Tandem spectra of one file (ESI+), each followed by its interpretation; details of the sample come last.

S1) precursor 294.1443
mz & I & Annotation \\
276.1318 & 2 &  \\
230.1225 & 3 &  \\
201.0228 & 2 &  \\
189.0303 & 2 &  \\
186.0893 & 15 &  \\
174.0990 & 2 &  \\
161.9602 & 2 &  \\
157.0827 & 2 &  \\
149.0424 & 2 &  \\
141.0635 & 2 &  \\
131.0492 & 3 &  \\
130.0659 & 2 &  \\
129.1020 & 3 &  \\
121.0856 & 9 &  \\
120.0809 & 100 & C8H10N+ loss of C6H10N2O4 \\
119.0720 & 2 &  \\
115.0888 & 2 &  \\
112.0161 & 2 &  \\
103.0530 & 13 & C8H7+ loss of C6H13N3O4 \\
95.0845 & 2 &  \\
93.0729 & 4 &  \\
91.0528 & 3 &  \\
84.0442 & 17 & C4H6NO+ \\
83.0601 & 7 & C4H7N2+ \\
What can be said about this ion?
[M+H]+ of C14H19N3O4; a weak lead is Gln-Phe, NC(=O)CCC(N)C(=O)NC(Cc1ccccc1)C(=O)O or something close to it. Class: Carboxylic acids and derivatives. Eluted at 127 s.
Possible structures for C14H19N3O4 [M+H]+ (probability): Gln-Phe, NC(=O)CCC(N)C(=O)NC(Cc1ccccc1)C(=O)O 0.68 | other 0.32

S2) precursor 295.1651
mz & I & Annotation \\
268.1512 & 4 &  \\
224.1019 & 4 &  \\
199.0707 & 4 &  \\
185.0991 & 7 &  \\
165.0555 & 6 & C9H9O3+ loss of C6H14N2O \\
151.0836 & 6 &  \\
147.0445 & 11 & C9H7O2+ loss of C6H16N2O2 \\
136.0759 & 100 & C8H10NO+ loss of C7H13NO3 \\
130.0666 & 4 &  \\
124.0469 & 7 &  \\
123.0430 & 46 & C7H7O2+ loss of C8H16N2O2 \\
120.0796 & 38 & C8H10N+ loss of C7H13NO4 \\
120.0587 & 7 &  \\
119.0478 & 32 & C8H7O+ loss of C7H16N2O3 \\
118.0662 & 8 & C8H8N+ loss of C7H15NO4 \\
116.0664 & 4 &  \\
112.0868 & 5 &  \\
110.0726 & 10 &  \\
109.0645 & 4 &  \\
104.0563 & 4 &  \\
103.0504 & 7 & C3H7N2O2+ loss of C12H16O2 \\
99.0896 & 4 &  \\
95.0520 & 12 &  \\
91.0548 & 28 & C7H7+ \\
87.9989 & 4 &  \\
86.0960 & 26 & C5H12N+ \\
84.0767 & 5 &  \\
84.0437 & 13 & C4H6NO+ \\
Identity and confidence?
[M+H]+ of C15H22N2O4; a weak lead is H-Leu-Tyr-OH, CC(C)CC(N)C(=O)NC(Cc1ccc(O)cc1)C(=O)O or something close to it. Class: Carboxylic acids and derivatives. Eluted at 159 s.
Possible structures for C15H22N2O4 [M+H]+ (probability): H-Leu-Tyr-OH, CC(C)CC(N)C(=O)NC(Cc1ccc(O)cc1)C(=O)O 0.20 | Ile-Tyr, CCC(C)C(N)C(=O)NC(Cc1ccc(O)cc1)C(=O)O 0.09 | 2-(6-aminohexanoylamino)-3-(4-hydroxyphenyl)propanoic acid, NCCCCCC(=O)NC(Cc1ccc(O)cc1)C(=O)O 0.07 | CCC(C)NCC(=O)NC(Cc1ccc(O)cc1)C(=O)O 0.03 | other 0.61

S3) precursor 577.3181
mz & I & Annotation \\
507.2549 & 12 & C23H35N6O7+ loss of CH10O3 \\
353.2202 & 14 &  \\
343.2380 & 14 &  \\
325.2195 & 18 &  \\
274.1379 & 24 &  \\
273.1739 & 9 & C15H21N4O+ \\
272.1593 & 63 &  \\
256.1301 & 10 & C11H18N3O4+ \\
255.1550 & 20 &  \\
254.1488 & 100 &  \\
240.1330 & 8 &  \\
227.1349 & 9 & C6H19N4O5+ \\
217.1157 & 9 &  \\
213.1212 & 10 &  \\
207.0973 & 73 &  \\
189.0849 & 17 &  \\
187.1068 & 39 & C8H15N2O3+ \\
187.0715 & 9 &  \\
186.1321 & 13 &  \\
185.1286 & 99 & C9H17N2O2+ \\
171.0802 & 12 & C12H11O+ \\
159.1111 & 40 &  \\
159.0761 & 21 & C6H11N2O3+ \\
157.1343 & 27 & C8H17N2O+ \\
143.1164 & 8 &  \\
136.0747 & 15 & C8H10NO+ \\
129.1046 & 14 &  \\
84.0809 & 12 & C5H10N+ \\
What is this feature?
C24H45N6O10+; most likely C24H44N6O10 as [M+H]+. No structure assigned. Class: Polypeptides. Eluted at 165 s.

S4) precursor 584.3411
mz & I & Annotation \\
584.3436 & 16 & C26H46N7O8+ (precursor) \\
357.2148 & 26 &  \\
326.1704 & 14 &  \\
275.1359 & 41 &  \\
258.1086 & 44 &  \\
256.1624 & 14 & C7H22N5O5+ \\
243.1315 & 20 &  \\
242.1444 & 13 & C6H20N5O5+ \\
241.0818 & 19 &  \\
230.1107 & 15 &  \\
227.1146 & 12 &  \\
226.1175 & 34 & C10H16N3O3+ \\
216.0993 & 12 &  \\
199.0747 & 18 &  \\
198.1302 & 18 &  \\
197.1267 & 100 &  \\
187.1064 & 15 &  \\
186.0839 & 20 &  \\
185.1645 & 21 & C10H21N2O+ \\
185.1284 & 18 & C9H17N2O2+ \\
183.1465 & 17 &  \\
183.1162 & 16 & C14H15+ \\
169.1327 & 93 & C9H17N2O+ \\
169.0954 & 22 &  \\
161.0903 & 24 &  \\
155.0777 & 15 &  \\
129.1033 & 17 & C6H13N2O+ \\
115.0858 & 16 & C5H11N2O+ \\
What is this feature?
C26H46N7O8+; most likely C26H45N7O8 as [M+H]+. No structure assigned. Class: Polypeptides. This scan alone may not settle the call. Eluted at 177 s.

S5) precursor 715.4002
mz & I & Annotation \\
715.4045 & 29 & C31H55N8O11+ (precursor) \\
428.2509 & 22 &  \\
410.2399 & 13 &  \\
400.2574 & 8 &  \\
376.1917 & 14 &  \\
375.1895 & 56 &  \\
357.1760 & 9 &  \\
341.2198 & 10 &  \\
339.1742 & 5 &  \\
329.1844 & 14 &  \\
315.1648 & 9 &  \\
313.2228 & 18 &  \\
311.1707 & 11 &  \\
297.1570 & 11 &  \\
289.1608 & 15 &  \\
288.1566 & 100 &  \\
270.1447 & 19 &  \\
256.1296 & 16 &  \\
244.1288 & 9 &  \\
242.1514 & 25 &  \\
228.1307 & 6 & C5H18N5O5+ \\
226.1207 & 5 &  \\
191.1024 & 7 &  \\
187.1071 & 5 &  \\
185.1300 & 12 & C9H17N2O2+ \\
185.0910 & 14 &  \\
169.0981 & 26 & C8H13N2O2+ \\
129.1017 & 4 & C6H13N2O+ \\
What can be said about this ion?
Tentative composition C31H55N8O11+. Eluted at 179 s.
Possible structures for C31H54N8O11 [M+H]+ (probability): CC(C)CC(N)C(=O)NC(C)C(=O)NCC(=O)NC(C(=O)NC(CO)C(=O)N1CCCC1C(=O)NC(C)C(=O)NC(C(=O)O)C(C)O)C(C)C (in silico) 0.12 | other 0.88

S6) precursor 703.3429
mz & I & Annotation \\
703.3364 & 41 & C32H47N8O10+ (precursor) \\
686.3252 & 11 &  \\
478.2297 & 15 &  \\
460.2145 & 23 &  \\
447.2204 & 15 &  \\
358.1985 & 12 &  \\
355.1744 & 29 &  \\
354.1765 & 86 &  \\
350.1715 & 33 &  \\
337.1519 & 21 &  \\
326.1803 & 14 &  \\
275.1407 & 14 &  \\
258.1123 & 11 &  \\
257.1260 & 27 &  \\
253.1199 & 24 &  \\
241.0848 & 12 &  \\
240.1320 & 12 &  \\
240.0954 & 11 &  \\
227.1183 & 17 & C14H15N2O+ \\
226.1194 & 100 & C10H16N3O3+ \\
226.0876 & 12 &  \\
225.1314 & 11 &  \\
212.1054 & 14 &  \\
198.1230 & 24 & C9H16N3O2+ \\
186.0869 & 12 & C7H12N3O3+ \\
157.0969 & 15 & C7H13N2O2+ \\
146.0905 & 11 &  \\
115.0869 & 21 & C5H11N2O+ \\
Best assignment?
C32H47N8O10+; most likely C32H46N8O10 as [M+H]+. No structure assigned. This scan alone may not settle the call. Eluted at 191 s.
Possible structures for C32H46N8O10 [M+H]+ (probability): NC(=O)CCC(NC(=O)C1CCCN1)C(=O)NC(CCC(N)=O)C(=O)N1CCCC1C(=O)NC(CO)C(=O)NC(Cc1ccccc1)C(=O)O (in silico) 0.10 | other 0.90

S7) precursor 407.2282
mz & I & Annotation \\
258.1024 & 17 &  \\
235.1181 & 14 & C11H15N4O2+ loss of C9H16O3 \\
234.1347 & 13 & C10H20NO5+ loss of C10H11N3 \\
231.1214 & 18 &  \\
215.1376 & 25 & C10H19N2O3+ loss of C10H12N2O2 \\
213.1253 & 15 &  \\
202.1115 & 14 &  \\
201.1233 & 15 & C9H17N2O3+ \\
198.1214 & 19 &  \\
197.1288 & 25 & C10H17N2O2+ \\
195.0889 & 27 & C8H11N4O2+ \\
175.1200 & 13 & C6H15N4O2+ \\
173.1260 & 36 &  \\
157.1330 & 12 & C8H17N2O+ \\
156.0768 & 33 & C6H10N3O2+ \\
144.0869 & 14 &  \\
136.0755 & 34 & C8H10NO+ \\
130.0670 & 15 & C9H8N+ \\
129.1014 & 58 & C6H13N2O+ \\
129.0651 & 15 & C5H9N2O2+ \\
120.0805 & 44 & C8H10N+ \\
115.0851 & 15 & C5H11N2O+ \\
112.0872 & 12 & C5H10N3+ \\
110.0706 & 100 & C5H8N3+ \\
101.0719 & 24 & C4H9N2O+ \\
86.0951 & 38 & C5H12N+ \\
84.0791 & 17 & C5H10N+ \\
84.0427 & 18 &  \\
Identity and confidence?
Tentative composition C20H31N4O5+. This scan alone may not settle the call. Eluted at 217 s.
Possible structures for C20H30N4O5 [M+H]+ (probability): Gln-Ile-Phe, CCC(C)C(NC(=O)C(N)CCC(N)=O)C(=O)NC(Cc1ccccc1)C(=O)O 0.05 | Gln-Leu-Phe, CC(C)CC(NC(=O)C(N)CCC(N)=O)C(=O)NC(Cc1ccccc1)C(=O)O 0.05 | Leu-Gln-Phe, CC(C)CC(N)C(=O)NC(CCC(N)=O)C(=O)NC(Cc1ccccc1)C(=O)O 0.03 | other 0.87

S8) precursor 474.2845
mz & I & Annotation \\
465.2805 & 40 &  \\
296.1287 & 18 &  \\
255.1427 & 42 &  \\
243.1367 & 21 &  \\
242.1473 & 55 &  \\
237.1341 & 15 & C10H21O6+ \\
235.1134 & 16 & C17H15O+ \\
225.1243 & 16 & C14H18NaO+ \\
215.1397 & 25 & C13H20NaO+ \\
214.1545 & 18 & C13H21NNa+ \\
211.1428 & 52 &  \\
209.0950 & 15 &  \\
197.1277 & 16 &  \\
195.0808 & 14 & C14H11O+ \\
187.1444 & 17 &  \\
183.1502 & 32 &  \\
173.1271 & 24 &  \\
169.0954 & 14 &  \\
159.0903 & 16 &  \\
156.0773 & 100 & C9H11NNa+ \\
141.1008 & 27 &  \\
136.0744 & 25 &  \\
131.1180 & 31 &  \\
129.1015 & 84 &  \\
120.0809 & 38 & C8H10N+ \\
110.0704 & 82 &  \\
86.0958 & 29 & C5H12N+ \\
84.0802 & 24 & C5H10N+ \\
What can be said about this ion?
Tentative composition C25H41NNaO6+. The call may need more than this one scan. Eluted at 228 s.

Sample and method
Organism or sample type: Mus musculus
Acquired on: maXis
Run details: material: stomach; extract: methanol-water (7:3); treatment: gavage of Glycocholic acid; method: C18 reverse phase, ESI positive, maXis Impact HD; health: healthy; background: antibiotic treated (ampicillin, vancomycin, neomycin, metronidazole)
Study: Antibiotic Mice All Tissue
Repository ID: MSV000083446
